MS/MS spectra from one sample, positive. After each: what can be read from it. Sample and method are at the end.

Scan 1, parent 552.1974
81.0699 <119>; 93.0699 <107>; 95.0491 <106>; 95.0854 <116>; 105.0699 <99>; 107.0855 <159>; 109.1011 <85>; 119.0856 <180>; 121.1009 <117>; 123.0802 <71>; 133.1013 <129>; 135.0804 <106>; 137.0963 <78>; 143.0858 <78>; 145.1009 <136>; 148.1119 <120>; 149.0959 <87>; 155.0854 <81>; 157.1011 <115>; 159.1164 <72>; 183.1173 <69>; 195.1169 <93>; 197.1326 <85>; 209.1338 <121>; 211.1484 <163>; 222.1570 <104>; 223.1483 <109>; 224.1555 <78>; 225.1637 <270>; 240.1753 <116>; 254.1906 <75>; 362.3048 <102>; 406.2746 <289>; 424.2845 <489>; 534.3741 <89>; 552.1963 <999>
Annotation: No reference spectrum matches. Formula: undetermined. By mass alone: 159.1164 C12H15+, 157.1011 C12H13+, 155.0854 C12H11+, 149.0959 C10H13O+, 148.1119 C10H14N+, 145.1009 C11H13+, 143.0858 C11H11+, 137.0963 C9H13O+, 135.0804 C9H11O+, 133.1013 C10H13+, 123.0802 C8H11O+, 121.1009 C9H13+, 119.0856 C9H11+, 109.1011 C8H13+, 107.0855 C8H11+, 105.0699 C8H9+, 95.0854 C7H11+, 95.0491 C6H7O+, 93.0699 C7H9+, 81.0699 C6H9+. It comes off at 8.6 min.

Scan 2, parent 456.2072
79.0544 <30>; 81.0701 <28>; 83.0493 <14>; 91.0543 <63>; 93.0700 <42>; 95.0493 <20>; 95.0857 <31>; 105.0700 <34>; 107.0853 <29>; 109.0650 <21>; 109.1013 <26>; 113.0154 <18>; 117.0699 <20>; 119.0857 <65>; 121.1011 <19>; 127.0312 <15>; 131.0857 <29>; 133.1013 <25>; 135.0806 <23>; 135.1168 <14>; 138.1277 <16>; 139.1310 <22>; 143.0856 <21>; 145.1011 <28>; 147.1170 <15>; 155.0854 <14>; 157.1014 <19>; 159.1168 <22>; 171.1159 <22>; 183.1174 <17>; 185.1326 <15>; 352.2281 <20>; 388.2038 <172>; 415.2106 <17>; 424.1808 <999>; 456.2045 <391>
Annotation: Tentative composition C24H36Cl2NO3+. It comes off at 8.7 min.
Peak assignments: 91.0543 C7H7+; 93.0700 C7H9+; 119.0857 C9H11+; 388.2038 C23H31ClNO2+ (loss of CH5ClO); 424.1808 C23H32Cl2NO2+ (loss of CH4O); 456.2045 C24H36Cl2NO3+ precursor

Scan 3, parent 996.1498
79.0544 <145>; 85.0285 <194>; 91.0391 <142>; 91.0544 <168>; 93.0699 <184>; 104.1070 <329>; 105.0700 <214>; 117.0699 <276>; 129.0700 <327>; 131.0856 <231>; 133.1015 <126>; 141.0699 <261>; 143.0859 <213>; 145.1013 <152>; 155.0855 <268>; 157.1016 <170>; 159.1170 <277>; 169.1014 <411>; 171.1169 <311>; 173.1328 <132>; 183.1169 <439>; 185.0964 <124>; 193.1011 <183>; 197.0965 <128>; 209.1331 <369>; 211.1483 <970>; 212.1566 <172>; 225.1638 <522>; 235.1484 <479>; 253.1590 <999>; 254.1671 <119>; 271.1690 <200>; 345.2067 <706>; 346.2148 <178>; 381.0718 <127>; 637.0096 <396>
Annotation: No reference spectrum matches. Formula: undetermined. By mass alone: 173.1328 C13H17+, 171.1169 C13H15+, 169.1014 C13H13+, 159.1170 C12H15+, 157.1016 C12H13+, 155.0855 C12H11+, 145.1013 C11H13+, 143.0859 C11H11+, 141.0699 C11H9+, 133.1015 C10H13+, 131.0856 C10H11+, 129.0700 C10H9+, 117.0699 C9H9+, 105.0700 C8H9+, 104.1070 C5H14NO+, 93.0699 C7H9+, 91.0544 C7H7+, 91.0391 C3H7O3+, 85.0285 C4H5O2+, 79.0544 C6H7+. Commonly read as 104.1070 (choline), 91.0544 (benzyl or tropylium), though other structures fit. It comes off at 8.8 min.

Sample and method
Source given for the study: environmental samples
Acquired on: Q Exactive
Study design: Non-targeted LC-MS/MS of solid-phase extracted (PPL) dissolved organic matter from coastal water and sea spray aerosol filters near the polluted river, compared with a reference pier site. The study asks whether anthropogenic chemicals and bacteria from coastal water pollution transfer to coastal aerosol.
Material: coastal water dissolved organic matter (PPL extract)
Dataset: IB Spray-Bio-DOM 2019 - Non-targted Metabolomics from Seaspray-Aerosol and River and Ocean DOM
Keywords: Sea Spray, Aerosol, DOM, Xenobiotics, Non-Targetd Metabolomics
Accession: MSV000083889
